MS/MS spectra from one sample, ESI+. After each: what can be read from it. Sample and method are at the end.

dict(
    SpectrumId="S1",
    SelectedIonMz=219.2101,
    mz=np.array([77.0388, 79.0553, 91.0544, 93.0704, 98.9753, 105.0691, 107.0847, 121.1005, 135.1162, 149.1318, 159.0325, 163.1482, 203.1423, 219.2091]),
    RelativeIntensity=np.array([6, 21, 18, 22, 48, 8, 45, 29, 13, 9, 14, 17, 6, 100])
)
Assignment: Tentative composition C16H27+. tR 10.7 min.
Peak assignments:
  219.2091 precursor
  163.1482 C12H19+ loss of C4H8
  149.1318 C11H17+ loss of C5H10
  135.1162 C10H15+ loss of C6H12
  121.1005 C9H13+ loss of C7H14
  107.0847 C8H11+
  105.0691 C8H9+
  93.0704 C7H9+
  91.0544 C7H7+
  79.0553 C6H7+
  77.0388 C6H5+

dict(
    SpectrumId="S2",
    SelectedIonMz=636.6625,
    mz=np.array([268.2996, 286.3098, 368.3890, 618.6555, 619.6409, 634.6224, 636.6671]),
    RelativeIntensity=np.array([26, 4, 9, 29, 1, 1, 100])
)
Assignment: [M+H]+ of C42H85NO2; a weak lead is N-[(2S,3R)-3-hydroxyoctadecan-2-yl]tetracosanamide, CCCCCCCCCCCCCCCCCCCCCCCC(=O)NC(C)C(O)CCCCCCCCCCCCCCC or something close to it. tR 9.3 min.
Chance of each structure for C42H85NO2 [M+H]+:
  N-[(2S,3R)-3-hydroxyoctadecan-2-yl]tetracosanamide, CCCCCCCCCCCCCCCCCCCCCCCC(=O)NC(C)C(O)CCCCCCCCCCCCCCC 53%
  N-(1-hydroxyoctadecan-2-yl)tetracosanamide, CCCCCCCCCCCCCCCCCCCCCCCC(=O)NC(CO)CCCCCCCCCCCCCCCC 5%
  not listed 42%
Peak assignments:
  636.6671 precursor
  618.6555 C42H84NO+ loss of H2O
  368.3890 C24H50NO+
  286.3098 C18H40NO+
  268.2996 C18H38N+

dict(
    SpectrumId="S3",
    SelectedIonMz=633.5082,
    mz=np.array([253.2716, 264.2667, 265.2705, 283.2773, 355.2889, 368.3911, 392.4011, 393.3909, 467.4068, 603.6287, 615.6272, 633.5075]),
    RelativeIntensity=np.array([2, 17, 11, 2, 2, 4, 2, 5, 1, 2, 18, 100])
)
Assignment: Composition C37H70NaO6+; not identified further. This ion alone may not settle the call. tR 8.3 min.

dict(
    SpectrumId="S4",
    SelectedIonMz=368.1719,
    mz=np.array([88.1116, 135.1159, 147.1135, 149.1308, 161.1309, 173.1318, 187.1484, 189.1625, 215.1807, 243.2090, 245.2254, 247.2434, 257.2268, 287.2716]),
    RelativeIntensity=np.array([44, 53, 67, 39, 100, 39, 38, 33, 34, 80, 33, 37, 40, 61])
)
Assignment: Low-mass fragments fit 88.1116 C5H14N+. Formula: undetermined. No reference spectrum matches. tR 10.7 min.

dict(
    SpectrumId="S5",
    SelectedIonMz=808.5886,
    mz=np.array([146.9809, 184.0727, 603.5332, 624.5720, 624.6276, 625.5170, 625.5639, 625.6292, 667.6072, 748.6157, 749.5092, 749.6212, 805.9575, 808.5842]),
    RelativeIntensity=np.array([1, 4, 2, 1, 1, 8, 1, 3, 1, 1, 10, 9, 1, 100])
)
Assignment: Tentative composition C44H84NNaO8P+. Class: Glycerophospholipids. tR 8.1 min.
Peak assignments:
  808.5842 precursor
  749.5092 C41H75NaO8P+ loss of C3H9N
  624.6276 C40H82NO3+
  146.9809 C2H5NaO4P+

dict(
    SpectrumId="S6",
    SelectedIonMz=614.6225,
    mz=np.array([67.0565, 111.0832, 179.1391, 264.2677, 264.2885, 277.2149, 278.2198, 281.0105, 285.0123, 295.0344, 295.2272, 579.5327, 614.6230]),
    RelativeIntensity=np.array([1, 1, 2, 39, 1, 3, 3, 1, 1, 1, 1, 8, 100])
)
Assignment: Tentative formulas, best first: C42H80NO+ (34% of fragment height). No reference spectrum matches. tR 9.0 min.

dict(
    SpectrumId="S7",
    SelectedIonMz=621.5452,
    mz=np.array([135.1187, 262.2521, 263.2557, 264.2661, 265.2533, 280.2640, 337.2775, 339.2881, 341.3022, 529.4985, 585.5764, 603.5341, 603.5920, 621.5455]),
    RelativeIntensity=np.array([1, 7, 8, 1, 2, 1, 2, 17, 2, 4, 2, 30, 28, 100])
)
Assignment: Tentative composition C39H73O5+. tR 8.1 min.
Peak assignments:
  621.5455 precursor
  603.5341 C39H71O4+ loss of H2O
  529.4985 C36H65O2+ loss of C3H8O3
  341.3022 C21H41O3+
  339.2881 C21H39O3+
  265.2533 C18H33O+

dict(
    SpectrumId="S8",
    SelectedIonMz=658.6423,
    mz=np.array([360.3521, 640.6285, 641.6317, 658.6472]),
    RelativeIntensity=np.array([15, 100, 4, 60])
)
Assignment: Likely inorganic or metal-containing ion. A better scan would help confirm this. tR 9.3 min.

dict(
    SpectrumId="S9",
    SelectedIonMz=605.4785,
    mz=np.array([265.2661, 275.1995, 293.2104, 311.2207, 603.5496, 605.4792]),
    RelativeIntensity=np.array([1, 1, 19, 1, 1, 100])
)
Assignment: Tentative composition C37H65O6+. tR 9.0 min.
Peak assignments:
  605.4792 precursor
  311.2207 C18H31O4+
  293.2104 C18H29O3+
  275.1995 C18H27O2+

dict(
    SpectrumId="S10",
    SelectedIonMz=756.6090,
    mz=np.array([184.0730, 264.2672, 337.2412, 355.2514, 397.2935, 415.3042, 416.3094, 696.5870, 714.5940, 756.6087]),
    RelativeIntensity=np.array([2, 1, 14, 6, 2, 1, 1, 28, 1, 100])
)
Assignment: Tentative composition C47H82NO6+. A better scan would help confirm this. tR 9.3 min.
Peak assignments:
  756.6087 precursor
  696.5870 C45H78NO4+ loss of C2H4O2
  397.2935 C23H41O5+
  355.2514 C23H33NO2+•
  337.2412 C23H31NO+•

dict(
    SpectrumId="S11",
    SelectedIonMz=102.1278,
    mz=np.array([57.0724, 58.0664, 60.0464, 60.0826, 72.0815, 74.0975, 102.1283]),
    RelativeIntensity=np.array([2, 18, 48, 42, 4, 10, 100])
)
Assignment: Tentative composition C6H16N+. tR 8.7 min.

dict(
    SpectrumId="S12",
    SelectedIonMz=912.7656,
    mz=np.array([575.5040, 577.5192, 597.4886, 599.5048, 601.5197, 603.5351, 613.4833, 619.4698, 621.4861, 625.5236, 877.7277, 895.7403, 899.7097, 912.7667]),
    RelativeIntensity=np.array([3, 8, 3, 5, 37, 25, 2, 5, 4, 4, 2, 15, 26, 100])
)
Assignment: Tentative composition C57H102NO7+. tR 9.8 min.
Peak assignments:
  912.7667 precursor
  895.7403 C57H99O7+ loss of NH3
  877.7277 C57H97O6+ loss of H2O + NH3
  613.4833 C39H65O5+
  603.5351 C39H71O4+
  601.5197 C39H69O4+
  599.5048 C39H67O4+
  597.4886 C39H65O4+
  577.5192 C37H69O4+
  575.5040 C37H67O4+

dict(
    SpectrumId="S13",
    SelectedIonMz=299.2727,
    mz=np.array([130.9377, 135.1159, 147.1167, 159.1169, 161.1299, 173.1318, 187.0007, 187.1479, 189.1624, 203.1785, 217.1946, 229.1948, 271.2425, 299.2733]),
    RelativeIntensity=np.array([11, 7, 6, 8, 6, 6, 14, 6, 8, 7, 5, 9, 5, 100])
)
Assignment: Tentative composition C22H35+. tR 10.9 min.
Chance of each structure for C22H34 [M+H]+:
  docosa-3,6,9,12,15,18-hexaene, CCC=CCC=CCC=CCC=CCC=CCC=CCCC 21%
  not listed 79%
Peak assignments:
  299.2733 precursor
  271.2425 C20H31+ loss of C2H4
  229.1948 C17H25+ loss of C5H10
  217.1946 C16H25+ loss of C6H10
  203.1785 C15H23+ loss of C7H12
  189.1624 C14H21+
  187.1479 C14H19+
  173.1318 C13H17+
  159.1169 C12H15+
  147.1167 C11H15+
  135.1159 C10H15+

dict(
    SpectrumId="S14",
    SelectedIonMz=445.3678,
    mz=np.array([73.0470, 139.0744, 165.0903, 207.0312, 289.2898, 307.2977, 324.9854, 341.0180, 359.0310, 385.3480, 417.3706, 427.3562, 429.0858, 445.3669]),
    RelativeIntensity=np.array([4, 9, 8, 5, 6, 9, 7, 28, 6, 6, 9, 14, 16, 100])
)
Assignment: Likely siloxane background ion. tR 10.1 min.

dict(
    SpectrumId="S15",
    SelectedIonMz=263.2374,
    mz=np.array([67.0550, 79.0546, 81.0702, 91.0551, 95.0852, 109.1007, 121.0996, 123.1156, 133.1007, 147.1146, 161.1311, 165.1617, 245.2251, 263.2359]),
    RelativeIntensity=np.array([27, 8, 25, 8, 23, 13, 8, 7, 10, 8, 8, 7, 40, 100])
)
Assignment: Composition C18H31O+; not identified further. tR 10.2 min.
Peak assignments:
  263.2359 precursor
  245.2251 C18H29+ loss of H2O
  161.1311 C12H17+
  133.1007 C10H13+
  123.1156 C9H15+
  109.1007 C8H13+
  95.0852 C7H11+
  91.0551 C7H7+
  81.0702 C6H9+
  79.0546 C6H7+
  67.0550 C5H7+

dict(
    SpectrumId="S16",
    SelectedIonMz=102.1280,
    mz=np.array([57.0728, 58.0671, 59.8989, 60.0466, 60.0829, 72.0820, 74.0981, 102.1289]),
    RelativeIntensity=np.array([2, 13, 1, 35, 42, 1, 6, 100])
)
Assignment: Tentative composition C6H16N+. tR 8.2 min.

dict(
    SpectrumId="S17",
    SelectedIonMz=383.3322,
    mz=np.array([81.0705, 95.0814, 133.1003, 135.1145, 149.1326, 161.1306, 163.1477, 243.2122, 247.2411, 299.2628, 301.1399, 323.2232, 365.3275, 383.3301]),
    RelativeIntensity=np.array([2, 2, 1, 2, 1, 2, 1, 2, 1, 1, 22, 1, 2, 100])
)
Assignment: Composition C27H43O+; not identified further. A better scan would help confirm this. tR 9.6 min.

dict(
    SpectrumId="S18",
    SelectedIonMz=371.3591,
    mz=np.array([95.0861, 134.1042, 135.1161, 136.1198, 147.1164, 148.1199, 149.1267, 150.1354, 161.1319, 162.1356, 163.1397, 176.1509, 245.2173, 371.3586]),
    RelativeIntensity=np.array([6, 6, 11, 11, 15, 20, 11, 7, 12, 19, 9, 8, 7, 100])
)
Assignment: Low-mass fragments fit 161.1319 C12H17+, 147.1164 C11H15+, 95.0861 C7H11+. Formula: undetermined. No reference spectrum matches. tR 10.7 min.

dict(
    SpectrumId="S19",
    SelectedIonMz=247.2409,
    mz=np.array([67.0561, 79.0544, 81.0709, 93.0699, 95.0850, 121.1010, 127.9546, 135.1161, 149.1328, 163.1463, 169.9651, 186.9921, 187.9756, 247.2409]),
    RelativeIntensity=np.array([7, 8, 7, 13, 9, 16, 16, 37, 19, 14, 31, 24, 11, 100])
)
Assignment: Composition C18H31+; not identified further. tR 11.0 min.

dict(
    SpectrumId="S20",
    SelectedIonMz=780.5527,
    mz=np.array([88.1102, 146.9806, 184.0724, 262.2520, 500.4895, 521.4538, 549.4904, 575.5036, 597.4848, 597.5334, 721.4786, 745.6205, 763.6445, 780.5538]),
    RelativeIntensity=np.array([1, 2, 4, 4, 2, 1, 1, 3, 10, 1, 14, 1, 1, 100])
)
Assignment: Tentative composition C42H80NNaO8P+. This spectrum alone may not be enough to confirm it. tR 9.1 min.
Peak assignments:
  780.5538 precursor
  721.4786 C39H71NaO8P+ loss of C3H9N
  549.4904 C35H65O4+
  146.9806 C2H5NaO4P+

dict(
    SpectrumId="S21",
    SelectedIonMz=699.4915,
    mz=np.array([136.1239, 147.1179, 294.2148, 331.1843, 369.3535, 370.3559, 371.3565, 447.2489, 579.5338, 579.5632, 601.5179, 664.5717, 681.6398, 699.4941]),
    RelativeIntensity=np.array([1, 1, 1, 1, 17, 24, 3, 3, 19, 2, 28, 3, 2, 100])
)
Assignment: Likely the lipid PA 34:0 (C37H73O8P, [M+Na]+). tR 8.8 min.
Peak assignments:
  699.4941 precursor
  601.5179 C37H70NaO4+ loss of H3PO4
  579.5338 C35H72NaO4+
  369.3535 C27H45+

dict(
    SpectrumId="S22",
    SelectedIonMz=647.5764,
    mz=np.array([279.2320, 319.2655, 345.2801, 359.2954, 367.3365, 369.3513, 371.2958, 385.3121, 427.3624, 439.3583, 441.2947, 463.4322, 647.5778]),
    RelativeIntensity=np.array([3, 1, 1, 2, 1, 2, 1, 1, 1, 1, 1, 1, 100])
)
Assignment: Likely the lipid CE 18:3 (C45H74O2, [M+H]+). tR 9.3 min.
Peak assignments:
  647.5778 precursor
  463.4322 C34H55+
  439.3583 C30H47O2+
  385.3121 C26H41O2+
  371.2958 C25H39O2+
  369.3513 C27H45+
  367.3365 C27H43+
  359.2954 C24H39O2+
  345.2801 C23H37O2+
  279.2320 C18H31O2+

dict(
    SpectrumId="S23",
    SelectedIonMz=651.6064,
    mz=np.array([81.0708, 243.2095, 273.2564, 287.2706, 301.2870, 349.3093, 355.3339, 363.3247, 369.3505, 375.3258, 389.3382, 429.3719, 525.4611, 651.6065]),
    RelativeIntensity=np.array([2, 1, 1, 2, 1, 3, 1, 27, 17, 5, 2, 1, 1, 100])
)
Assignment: Tentatively the lipid CE 18:1 (C45H78O2, [M+H]+). tR 10.9 min.
Peak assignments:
  651.6065 precursor
  429.3719 C29H49O2+
  389.3382 C26H45O2+
  375.3258 C25H43O2+
  369.3505 C27H45+
  363.3247 C24H43O2+
  349.3093 C23H41O2+
  243.2095 C18H27+
  81.0708 C6H9+

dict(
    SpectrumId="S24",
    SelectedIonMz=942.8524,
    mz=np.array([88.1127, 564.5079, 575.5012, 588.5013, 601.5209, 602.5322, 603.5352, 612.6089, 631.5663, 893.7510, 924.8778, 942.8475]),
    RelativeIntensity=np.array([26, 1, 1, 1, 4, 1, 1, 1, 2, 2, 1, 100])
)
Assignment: Tentative composition C60H112NO6+. A better scan would help confirm this. tR 10.3 min.
Peak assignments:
  942.8475 precursor
  631.5663 C41H75O4+
  603.5352 C39H71O4+
  601.5209 C39H69O4+
  575.5012 C37H67O4+

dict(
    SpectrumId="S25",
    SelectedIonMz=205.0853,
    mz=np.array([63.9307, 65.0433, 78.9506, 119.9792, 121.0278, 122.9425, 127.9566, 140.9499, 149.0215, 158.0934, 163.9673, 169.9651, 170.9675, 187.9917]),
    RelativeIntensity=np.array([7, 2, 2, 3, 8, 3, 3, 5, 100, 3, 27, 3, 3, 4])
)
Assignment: Tentative composition C12H13O3+. A better scan would help confirm this. Some main peaks are unassigned, so the spectrum may be mixed. tR 8.8 min.

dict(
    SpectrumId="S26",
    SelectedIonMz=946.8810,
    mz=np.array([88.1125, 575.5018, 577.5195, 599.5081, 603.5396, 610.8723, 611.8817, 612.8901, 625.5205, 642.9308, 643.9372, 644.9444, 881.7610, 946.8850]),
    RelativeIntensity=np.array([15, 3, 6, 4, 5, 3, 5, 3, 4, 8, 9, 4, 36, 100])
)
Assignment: Tentative composition C60H116NO6+. tR 10.7 min.

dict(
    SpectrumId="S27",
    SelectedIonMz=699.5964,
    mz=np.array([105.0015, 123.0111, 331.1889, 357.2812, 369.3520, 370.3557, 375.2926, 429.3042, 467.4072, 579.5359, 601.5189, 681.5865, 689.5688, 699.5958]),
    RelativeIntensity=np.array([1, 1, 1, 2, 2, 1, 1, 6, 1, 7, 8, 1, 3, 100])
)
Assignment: Likely inorganic or metal-containing ion. tR 9.1 min.

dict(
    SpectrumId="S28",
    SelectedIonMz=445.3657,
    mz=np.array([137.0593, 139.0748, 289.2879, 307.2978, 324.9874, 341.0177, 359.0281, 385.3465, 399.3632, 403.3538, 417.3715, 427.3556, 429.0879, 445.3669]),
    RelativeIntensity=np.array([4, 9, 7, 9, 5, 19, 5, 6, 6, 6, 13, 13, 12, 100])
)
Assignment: Likely siloxane background ion. tR 10.9 min.

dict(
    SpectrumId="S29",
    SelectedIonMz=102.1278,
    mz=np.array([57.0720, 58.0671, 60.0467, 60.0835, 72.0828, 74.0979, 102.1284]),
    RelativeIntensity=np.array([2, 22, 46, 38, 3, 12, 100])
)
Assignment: Tentative composition C6H16N+. tR 9.6 min.

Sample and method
Method: QTOF positive mode
Run type: pooled QC
Title: Metabolomics Workbench ST000685 - GNPS - Lipidomics analysis for human liver cell lines
